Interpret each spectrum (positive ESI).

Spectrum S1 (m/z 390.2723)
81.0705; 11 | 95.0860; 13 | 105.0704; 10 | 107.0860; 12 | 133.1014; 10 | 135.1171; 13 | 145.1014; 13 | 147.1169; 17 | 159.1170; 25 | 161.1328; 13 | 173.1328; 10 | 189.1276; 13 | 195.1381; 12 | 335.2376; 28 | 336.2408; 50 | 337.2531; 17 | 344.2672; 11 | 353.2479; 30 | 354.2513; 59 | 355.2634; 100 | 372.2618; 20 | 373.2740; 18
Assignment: Ion formula C24H37O4+; adduct and structure open. What was isolated is the M+1 isotope of that ion. RT 13.7 min.

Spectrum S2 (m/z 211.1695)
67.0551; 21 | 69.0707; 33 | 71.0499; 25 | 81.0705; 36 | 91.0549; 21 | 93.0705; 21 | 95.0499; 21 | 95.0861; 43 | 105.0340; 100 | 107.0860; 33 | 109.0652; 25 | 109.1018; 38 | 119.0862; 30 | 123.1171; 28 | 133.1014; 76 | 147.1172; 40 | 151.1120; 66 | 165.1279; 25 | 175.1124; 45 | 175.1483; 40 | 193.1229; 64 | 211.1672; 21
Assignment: Likely formula C13H22O2 ([M+H]+, ion C13H23O2+). RT 13.8 min.
Peak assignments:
- 67.0551 C5H7+
- 69.0707 C5H9+
- 71.0499 C4H7O+
- 81.0705 C6H9+
- 91.0549 C7H7+
- 93.0705 C7H9+
- 95.0499 C6H7O+
- 95.0861 C7H11+
- 107.0860 C8H11+
- 109.0652 C7H9O+
- 109.1018 C8H13+
- 123.1171 C9H15+ (loss of C4H8O2)
- 133.1014 C10H13+ (loss of C3H10O2)
- 147.1172 C11H15+ (loss of C2H8O2)
- 151.1120 C10H15O+ (loss of C3H8O)
- 165.1279 C11H17O+ (loss of C2H6O)
- 175.1483 C13H19+ (loss of 2 H2O)

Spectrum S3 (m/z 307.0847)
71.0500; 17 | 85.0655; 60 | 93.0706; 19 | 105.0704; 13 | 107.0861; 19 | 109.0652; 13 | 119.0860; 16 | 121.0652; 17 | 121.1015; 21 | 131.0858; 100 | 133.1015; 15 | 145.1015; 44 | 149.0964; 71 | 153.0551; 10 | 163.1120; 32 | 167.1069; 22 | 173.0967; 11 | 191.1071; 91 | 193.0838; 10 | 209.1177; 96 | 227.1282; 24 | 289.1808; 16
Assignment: Best ion formula, uncertain: C12H19O7S+. RT 13.5 min.
Structure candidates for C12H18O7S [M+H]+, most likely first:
- 0.24 Sulfo jasmonate, O=C(O)CC1CCC(=O)C1CC=CCCOS(=O)(=O)O
- 0.06 CC(C=CCC1C(=O)CCC1CC(=O)O)OS(=O)(=O)O
- 0.70 none of these
Peak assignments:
- 71.0500 C4H7O+
- 85.0655 C5H9O+
- 93.0706 C7H9+
- 105.0704 C8H9+
- 107.0861 C8H11+
- 109.0652 C7H9O+
- 119.0860 C9H11+
- 121.0652 C8H9O+
- 121.1015 C9H13+
- 131.0858 C10H11+
- 133.1015 C10H13+
- 145.1015 C11H13+
- 149.0964 C10H13O+
- 153.0551 C8H9O3+
- 163.1120 C11H15O+
- 167.1069 C10H15O2+
- 209.1177 C12H17O3+ (loss of H2O4S)
- 227.1282 C12H19O4+ (loss of SO3)

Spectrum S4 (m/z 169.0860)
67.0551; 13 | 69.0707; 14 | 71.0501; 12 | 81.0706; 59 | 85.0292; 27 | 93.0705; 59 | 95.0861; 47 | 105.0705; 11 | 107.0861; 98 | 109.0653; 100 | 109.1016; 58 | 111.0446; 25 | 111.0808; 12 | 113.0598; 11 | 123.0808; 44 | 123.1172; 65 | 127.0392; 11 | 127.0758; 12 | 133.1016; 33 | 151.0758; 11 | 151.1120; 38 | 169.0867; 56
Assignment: Likely formula C9H12O3 ([M+H]+, ion C9H13O3+). RT 14.0 min.
Peak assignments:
- 67.0551 C5H7+
- 69.0707 C5H9+
- 71.0501 C4H7O+ (loss of C5H6O2)
- 81.0706 C6H9+ (loss of C3H4O3)
- 85.0292 C4H5O2+ (loss of C5H8O)
- 93.0705 C7H9+ (loss of C2H4O3)
- 95.0861 C7H11+ (loss of C2H2O3)
- 105.0705 C8H9+ (loss of CH2O2 + H2O)
- 107.0861 C8H11+ (loss of CH2O3)
- 109.0653 C7H9O+ (loss of C2H4O2)
- 111.0446 C6H7O2+ (loss of C3H6O)
- 111.0808 C7H11O+ (loss of C2H2O2)
- 113.0598 C6H9O2+ (loss of C3H4O)
- 123.0808 C8H11O+ (loss of CH2O2)
- 127.0392 C6H7O3+ (loss of C3H6)
- 127.0758 C7H11O2+ (loss of C2H2O)
- 151.0758 C9H11O2+ (loss of H2O)
- 169.0867 C9H13O3+ (precursor)

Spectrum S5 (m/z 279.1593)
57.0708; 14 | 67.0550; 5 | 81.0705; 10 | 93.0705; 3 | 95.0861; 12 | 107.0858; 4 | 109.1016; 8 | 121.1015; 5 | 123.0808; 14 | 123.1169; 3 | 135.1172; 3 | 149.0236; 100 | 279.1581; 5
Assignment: Likely formula C16H22O4 ([M+H]+, ion C16H23O4+). Class: Benzene and substituted derivatives. RT 13.8 min.
Structure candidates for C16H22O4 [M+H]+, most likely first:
- 0.17 Dibutyl phthalate, CCCCOC(=O)c1ccccc1C(=O)OCCCC
- 0.06 Diisobutyl phthalate, CC(C)COC(=O)c1ccccc1C(=O)OCC(C)C
- 0.77 none of these
Peak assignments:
- 57.0708 C4H9+
- 67.0550 C5H7+
- 81.0705 C6H9+
- 95.0861 C7H11+
- 109.1016 C8H13+
- 121.1015 C9H13+
- 123.0808 C8H11O+
- 149.0236 C8H5O3+
- 279.1581 C16H23O4+ (precursor)

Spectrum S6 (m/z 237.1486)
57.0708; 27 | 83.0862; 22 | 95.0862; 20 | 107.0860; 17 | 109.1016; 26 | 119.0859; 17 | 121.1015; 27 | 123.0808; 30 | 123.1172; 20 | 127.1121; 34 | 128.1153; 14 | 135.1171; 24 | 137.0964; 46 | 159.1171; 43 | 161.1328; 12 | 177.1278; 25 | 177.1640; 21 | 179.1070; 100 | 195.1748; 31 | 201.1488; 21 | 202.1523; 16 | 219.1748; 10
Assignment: Likely formula C14H20O3 ([M+H]+, ion C14H21O3+). RT 13.4 min.
Structure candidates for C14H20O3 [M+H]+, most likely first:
- 0.33 CC(=O)C=C(C)C12OOC(C=C1C)CC2(C)C
- 0.07 CC(=O)C=C(C)C12OC1(C)C1OC1CC2(C)C
- 0.05 CC(=O)C=CC12OC1(C)C1(CCC2(C)C)CO1
- 0.03 CC(=O)C=CC1(C)C(=O)C2(CCC1(C)C)CO2
- 0.03 2-acetyl-2-(3-oxobutyl)-4-prop-1-en-2-ylcyclopentan-1-one, C=C(C)C1CC(=O)C(CCC(C)=O)(C(C)=O)C1
- 0.49 none of these
Peak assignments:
- 57.0708 C4H9+
- 83.0862 C6H11+
- 95.0862 C7H11+
- 107.0860 C8H11+
- 109.1016 C8H13+
- 119.0859 C9H11+
- 121.1015 C9H13+
- 123.0808 C8H11O+
- 123.1172 C9H15+
- 127.1121 C8H15O+
- 135.1171 C10H15+
- 137.0964 C9H13O+
- 159.1171 C12H15+ (loss of C2H6O3)
- 161.1328 C12H17+ (loss of C2H4O3)
- 177.1278 C12H17O+ (loss of C2H4O2)
- 179.1070 C11H15O2+ (loss of C3H6O)

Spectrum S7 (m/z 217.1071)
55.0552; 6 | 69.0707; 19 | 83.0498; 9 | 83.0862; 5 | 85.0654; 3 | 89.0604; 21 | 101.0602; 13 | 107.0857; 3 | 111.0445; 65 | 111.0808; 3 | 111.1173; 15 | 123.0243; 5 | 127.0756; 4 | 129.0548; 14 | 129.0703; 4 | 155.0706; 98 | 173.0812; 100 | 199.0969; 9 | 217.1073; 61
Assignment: [M+H]+ of C10H16O5; best candidate, uncertain: Lactone G (AA-DEG), O=C1CCCCC(=O)OCCOCCO1. RT 13.9 min.
Structure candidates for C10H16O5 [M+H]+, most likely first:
- 0.61 Lactone G (AA-DEG), O=C1CCCCC(=O)OCCOCCO1
- 0.39 none of these
Peak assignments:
- 55.0552 C4H7+
- 69.0707 C5H9+
- 83.0498 C5H7O+
- 83.0862 C6H11+
- 89.0604 C4H9O2+
- 101.0602 C5H9O2+
- 111.0445 C6H7O2+
- 111.1173 C8H15+
- 129.0548 C6H9O3+ (loss of C4H8O2)
- 155.0706 C8H11O3+ (loss of C2H6O2)
- 173.0812 C8H13O4+ (loss of C2H4O)
- 199.0969 C10H15O4+ (loss of H2O)
- 217.1073 C10H17O5+ (precursor)

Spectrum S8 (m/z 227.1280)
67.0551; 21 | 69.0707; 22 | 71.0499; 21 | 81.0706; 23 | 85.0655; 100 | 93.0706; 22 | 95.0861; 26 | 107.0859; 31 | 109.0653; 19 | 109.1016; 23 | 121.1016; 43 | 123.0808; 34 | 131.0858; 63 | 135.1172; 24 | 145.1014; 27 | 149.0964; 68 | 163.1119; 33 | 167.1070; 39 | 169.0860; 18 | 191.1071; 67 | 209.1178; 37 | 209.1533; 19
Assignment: Likely 12-hydroxyjasmonic acid, O=C(O)CC1CCC(=O)C1CC=CCCO or a close isomer (C12H18O4, [M+H]+). Class: Fatty Acyls. RT 13.9 min.
Structure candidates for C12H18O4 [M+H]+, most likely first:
- 0.42 12-hydroxyjasmonic acid, O=C(O)CC1CCC(=O)C1CC=CCCO
- 0.03 5-[2-(5-acetyloxolan-2-yl)ethyl]oxolan-2-one, CC(=O)C1CCC(CCC2CCC(=O)O2)O1
- 0.55 none of these
Peak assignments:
- 67.0551 C5H7+
- 69.0707 C5H9+
- 71.0499 C4H7O+
- 81.0706 C6H9+
- 85.0655 C5H9O+
- 93.0706 C7H9+
- 95.0861 C7H11+
- 107.0859 C8H11+
- 109.0653 C7H9O+
- 109.1016 C8H13+
- 121.1016 C9H13+
- 123.0808 C8H11O+
- 131.0858 C10H11+ (loss of C2H8O4)
- 135.1172 C10H15+ (loss of C2H4O4)
- 145.1014 C11H13+ (loss of CH6O4)
- 149.0964 C10H13O+ (loss of C2H6O3)
- 163.1119 C11H15O+ (loss of CH2O2 + H2O)
- 167.1070 C10H15O2+ (loss of C2H4O2)
- 169.0860 C9H13O3+ (loss of C3H6O)
- 191.1071 C12H15O2+ (loss of 2 H2O)
- 209.1178 C12H17O3+ (loss of H2O)

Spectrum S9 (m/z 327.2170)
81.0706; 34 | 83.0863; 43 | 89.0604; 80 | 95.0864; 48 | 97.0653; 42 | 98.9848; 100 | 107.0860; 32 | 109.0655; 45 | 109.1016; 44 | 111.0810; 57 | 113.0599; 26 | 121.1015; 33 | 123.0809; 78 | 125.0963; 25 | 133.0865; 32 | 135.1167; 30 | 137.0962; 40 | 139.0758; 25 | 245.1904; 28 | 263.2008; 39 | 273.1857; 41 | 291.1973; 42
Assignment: Likely formula C18H30O5 ([M+H]+, ion C18H31O5+). A better scan would help confirm this. RT 14.0 min.
Peak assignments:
- 81.0706 C6H9+
- 83.0863 C6H11+
- 95.0864 C7H11+
- 97.0653 C6H9O+
- 107.0860 C8H11+
- 109.0655 C7H9O+
- 109.1016 C8H13+
- 111.0810 C7H11O+
- 113.0599 C6H9O2+
- 121.1015 C9H13+
- 123.0809 C8H11O+
- 125.0963 C8H13O+
- 135.1167 C10H15+
- 137.0962 C9H13O+
- 139.0758 C8H11O2+
- 245.1904 C17H25O+ (loss of CH6O4)
- 263.2008 C17H27O2+ (loss of CH2O2 + H2O)
- 273.1857 C18H25O2+ (loss of 3 H2O)
- 291.1973 C18H27O3+ (loss of 2 H2O)

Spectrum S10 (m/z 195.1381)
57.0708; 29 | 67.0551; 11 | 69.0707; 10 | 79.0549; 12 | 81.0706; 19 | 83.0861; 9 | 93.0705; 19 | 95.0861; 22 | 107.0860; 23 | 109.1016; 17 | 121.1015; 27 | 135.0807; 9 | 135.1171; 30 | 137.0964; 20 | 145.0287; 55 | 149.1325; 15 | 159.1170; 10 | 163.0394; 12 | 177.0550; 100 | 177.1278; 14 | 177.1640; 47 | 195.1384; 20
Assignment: Ion formula C12H19O2+; adduct and structure open. May be an in-source fragment. RT 13.7 min.
Peak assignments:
- 57.0708 C4H9+
- 67.0551 C5H7+
- 69.0707 C5H9+
- 79.0549 C6H7+
- 81.0706 C6H9+
- 83.0861 C6H11+
- 93.0705 C7H9+
- 95.0861 C7H11+
- 107.0860 C8H11+ (loss of C4H8O2)
- 109.1016 C8H13+ (loss of C4H6O2)
- 121.1015 C9H13+ (loss of C3H6O2)
- 135.0807 C9H11O+ (loss of C3H8O)
- 135.1171 C10H15+ (loss of C2H4O2)
- 137.0964 C9H13O+ (loss of C3H6O)
- 149.1325 C11H17+ (loss of CH2O2)
- 159.1170 C12H15+ (loss of 2 H2O)
- 177.1278 C12H17O+ (loss of H2O)
- 195.1384 C12H19O2+ (precursor)

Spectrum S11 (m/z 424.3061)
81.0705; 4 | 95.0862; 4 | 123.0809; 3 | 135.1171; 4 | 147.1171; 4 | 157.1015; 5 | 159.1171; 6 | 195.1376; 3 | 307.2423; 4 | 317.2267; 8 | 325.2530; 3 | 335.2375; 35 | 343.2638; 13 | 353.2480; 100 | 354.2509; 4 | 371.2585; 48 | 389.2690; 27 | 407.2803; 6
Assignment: Likely CC(CCC(=O)O)C1CCC2C3C(=O)C(O)C4CC(O)CCC4(C)C3CCC12C or a close isomer (C24H38O5, [M+NH4]+). Class: Steroids and steroid derivatives. RT 13.6 min.
Structure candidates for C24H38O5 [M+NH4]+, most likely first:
- 0.14 CC(CCC(=O)O)C1CCC2C3C(=O)C(O)C4CC(O)CCC4(C)C3CCC12C
- 0.86 none of these
Peak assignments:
- 95.0862 C7H11+
- 135.1171 C10H15+
- 157.1015 C12H13+
- 159.1171 C12H15+
- 307.2423 C23H31+
- 335.2375 C24H31O+ (loss of H11NO4)
- 343.2638 C23H35O2+ (loss of CH7NO3)
- 353.2480 C24H33O2+ (loss of H9NO3)
- 371.2585 C24H35O3+ (loss of 2 H2O + NH3)
- 389.2690 C24H37O4+ (loss of H2O + NH3)
- 407.2803 C24H39O5+ (loss of NH3)

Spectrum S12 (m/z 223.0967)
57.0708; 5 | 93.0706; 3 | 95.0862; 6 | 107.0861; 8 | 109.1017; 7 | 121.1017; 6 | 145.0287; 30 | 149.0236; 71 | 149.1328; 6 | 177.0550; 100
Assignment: Likely Diethyl phthalate, CCOC(=O)c1ccccc1C(=O)OCC or a close isomer (C12H14O4, [M+H]+). Class: Benzene and substituted derivatives. RT 13.6 min.
Structure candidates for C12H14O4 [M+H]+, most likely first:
- 0.40 Diethyl phthalate, CCOC(=O)c1ccccc1C(=O)OCC
- 0.60 none of these
Peak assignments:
- 57.0708 C4H9+
- 95.0862 C7H11+
- 107.0861 C8H11+
- 109.1017 C8H13+
- 121.1017 C9H13+
- 145.0287 C9H5O2+ (loss of C3H10O2)
- 149.0236 C8H5O3+ (loss of C4H10O)
- 177.0550 C10H9O3+ (loss of C2H6O)

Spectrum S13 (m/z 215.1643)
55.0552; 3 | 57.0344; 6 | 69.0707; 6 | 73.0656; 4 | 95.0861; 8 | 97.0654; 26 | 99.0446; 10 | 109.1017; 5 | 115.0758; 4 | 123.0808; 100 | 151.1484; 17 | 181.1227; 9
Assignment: Likely formula C12H22O3 ([M+H]+, ion C12H23O3+). Some main peaks are unassigned, so the spectrum may be mixed. RT 13.3 min.

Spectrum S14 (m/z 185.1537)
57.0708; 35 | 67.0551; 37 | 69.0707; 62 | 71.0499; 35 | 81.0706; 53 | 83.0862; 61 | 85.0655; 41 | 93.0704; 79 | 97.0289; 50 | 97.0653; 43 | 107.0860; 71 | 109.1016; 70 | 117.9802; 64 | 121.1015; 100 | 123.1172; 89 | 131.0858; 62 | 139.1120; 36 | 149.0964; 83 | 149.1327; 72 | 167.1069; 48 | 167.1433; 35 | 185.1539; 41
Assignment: Tentatively delta-Undecalactone, CCCCCCC1CCCC(=O)O1 or a related isomer (C11H20O2, [M+H]+). RT 13.6 min.
Structure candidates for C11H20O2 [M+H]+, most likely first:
- 0.25 delta-Undecalactone, CCCCCCC1CCCC(=O)O1
- 0.04 CCCCCCC1(C)CCC(=O)O1
- 0.71 none of these
Peak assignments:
- 57.0708 C4H9+
- 67.0551 C5H7+
- 69.0707 C5H9+
- 71.0499 C4H7O+
- 81.0706 C6H9+
- 83.0862 C6H11+
- 85.0655 C5H9O+
- 93.0704 C7H9+ (loss of C4H12O2)
- 97.0653 C6H9O+ (loss of C5H12O)
- 107.0860 C8H11+ (loss of C3H10O2)
- 109.1016 C8H13+ (loss of C3H8O2)
- 121.1015 C9H13+ (loss of C2H8O2)
- 123.1172 C9H15+ (loss of C2H6O2)
- 139.1120 C9H15O+ (loss of C2H6O)
- 149.1327 C11H17+ (loss of 2 H2O)
- 167.1433 C11H19O+ (loss of H2O)
- 185.1539 C11H21O2+ (precursor)

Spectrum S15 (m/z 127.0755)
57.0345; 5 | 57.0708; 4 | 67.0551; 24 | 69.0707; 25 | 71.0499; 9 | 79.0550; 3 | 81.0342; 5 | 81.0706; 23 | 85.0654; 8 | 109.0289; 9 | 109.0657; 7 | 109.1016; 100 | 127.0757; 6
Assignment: Likely formula C7H10O2 ([M+H]+, ion C7H11O2+). Some main peaks are unassigned, so the spectrum may be mixed. RT 14.0 min.

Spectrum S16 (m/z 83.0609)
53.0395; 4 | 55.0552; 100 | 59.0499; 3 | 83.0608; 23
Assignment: Likely formula C4H6N2 ([M+H]+, ion C4H7N2+). RT 13.7 min.

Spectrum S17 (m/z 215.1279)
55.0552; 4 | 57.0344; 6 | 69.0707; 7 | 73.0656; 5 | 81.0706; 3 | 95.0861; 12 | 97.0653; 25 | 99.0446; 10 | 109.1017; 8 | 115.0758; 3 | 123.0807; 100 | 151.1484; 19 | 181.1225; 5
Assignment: Likely formula C11H18O4 ([M+H]+, ion C11H19O4+). RT 13.4 min.
Peak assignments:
- 55.0552 C4H7+
- 57.0344 C3H5O+
- 69.0707 C5H9+
- 73.0656 C4H9O+
- 95.0861 C7H11+
- 97.0653 C6H9O+
- 99.0446 C5H7O2+
- 109.1017 C8H13+
- 123.0807 C8H11O+ (loss of C3H8O3)

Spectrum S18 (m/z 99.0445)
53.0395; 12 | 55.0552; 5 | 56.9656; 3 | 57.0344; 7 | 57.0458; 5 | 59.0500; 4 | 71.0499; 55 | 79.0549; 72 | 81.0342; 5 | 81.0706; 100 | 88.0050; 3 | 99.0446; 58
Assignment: Likely formula C5H6O2 ([M+H]+, ion C5H7O2+). RT 13.5 min.

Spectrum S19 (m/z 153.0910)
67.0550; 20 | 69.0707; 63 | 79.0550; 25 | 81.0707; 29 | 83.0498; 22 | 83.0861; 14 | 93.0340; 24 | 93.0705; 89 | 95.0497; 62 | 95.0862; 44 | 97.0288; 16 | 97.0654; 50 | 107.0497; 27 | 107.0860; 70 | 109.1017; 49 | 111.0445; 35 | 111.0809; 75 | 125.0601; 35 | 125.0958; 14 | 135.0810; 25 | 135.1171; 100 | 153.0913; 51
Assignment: Ion formula C9H13O2+; adduct and structure open. RT 13.8 min.
Peak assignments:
- 67.0550 C5H7+ (loss of C4H6O2)
- 69.0707 C5H9+ (loss of C4H4O2)
- 79.0550 C6H7+ (loss of C3H6O2)
- 81.0707 C6H9+ (loss of C3H4O2)
- 83.0498 C5H7O+ (loss of C4H6O)
- 83.0861 C6H11+ (loss of C3H2O2)
- 93.0340 C6H5O+ (loss of C3H8O)
- 93.0705 C7H9+ (loss of C2H4O2)
- 95.0497 C6H7O+ (loss of C3H6O)
- 95.0862 C7H11+ (loss of C2H2O2)
- 97.0288 C5H5O2+ (loss of C4H8)
- 97.0654 C6H9O+ (loss of C3H4O)
- 107.0497 C7H7O+ (loss of C2H6O)
- 107.0860 C8H11+ (loss of CH2O2)
- 109.1017 C8H13+ (loss of CO2)
- 111.0445 C6H7O2+ (loss of C3H6)
- 111.0809 C7H11O+ (loss of C2H2O)
- 125.0601 C7H9O2+ (loss of C2H4)
- 125.0958 C8H13O+ (loss of CO)
- 135.0810 C9H11O+ (loss of H2O)
- 153.0913 C9H13O2+ (precursor)

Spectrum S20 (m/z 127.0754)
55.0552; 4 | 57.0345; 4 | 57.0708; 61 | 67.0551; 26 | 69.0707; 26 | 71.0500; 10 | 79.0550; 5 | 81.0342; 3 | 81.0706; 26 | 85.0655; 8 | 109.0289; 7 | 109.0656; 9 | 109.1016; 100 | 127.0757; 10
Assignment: Likely formula C7H10O2 ([M+H]+, ion C7H11O2+). RT 13.4 min.
Peak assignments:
- 57.0345 C3H5O+ (loss of C4H6O)
- 57.0708 C4H9+ (loss of C3H2O2)
- 67.0551 C5H7+ (loss of C2H4O2)
- 69.0707 C5H9+ (loss of C2H2O2)
- 71.0500 C4H7O+ (loss of C3H4O)
- 79.0550 C6H7+ (loss of CH4O2)
- 81.0706 C6H9+ (loss of CH2O2)
- 85.0655 C5H9O+ (loss of C2H2O)
- 109.0656 C7H9O+ (loss of H2O)
- 127.0757 C7H11O2+ (precursor)

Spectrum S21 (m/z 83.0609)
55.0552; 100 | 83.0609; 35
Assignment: Likely formula C4H6N2 ([M+H]+, ion C4H7N2+). RT 13.4 min.

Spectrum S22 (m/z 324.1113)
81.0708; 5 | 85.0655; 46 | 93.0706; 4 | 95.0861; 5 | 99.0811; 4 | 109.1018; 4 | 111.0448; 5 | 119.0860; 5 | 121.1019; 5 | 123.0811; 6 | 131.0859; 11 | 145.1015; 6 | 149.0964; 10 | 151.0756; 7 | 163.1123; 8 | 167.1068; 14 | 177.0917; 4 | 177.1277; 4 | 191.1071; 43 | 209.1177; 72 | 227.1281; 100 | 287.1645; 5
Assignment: By mass alone: 145.1015 C11H13+, 131.0859 C10H11+, 123.0811 C8H11O+, 121.1019 C9H13+, 111.0448 C6H7O2+, 95.0861 C7H11+, 85.0655 C5H9O+. Formula candidates: C15H19ClN3O3+ 0.36. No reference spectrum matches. RT 13.5 min.

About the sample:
Sample origin: Mus musculus
Mass spectrometer: Q-Exactive
Study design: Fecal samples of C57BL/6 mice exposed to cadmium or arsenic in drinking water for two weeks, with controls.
Run details: material: feces; medium: drinking water; method: nanoLC Q-Exactive positive DDA; strain: C57BL/6; time: 2 weeks exposure
Data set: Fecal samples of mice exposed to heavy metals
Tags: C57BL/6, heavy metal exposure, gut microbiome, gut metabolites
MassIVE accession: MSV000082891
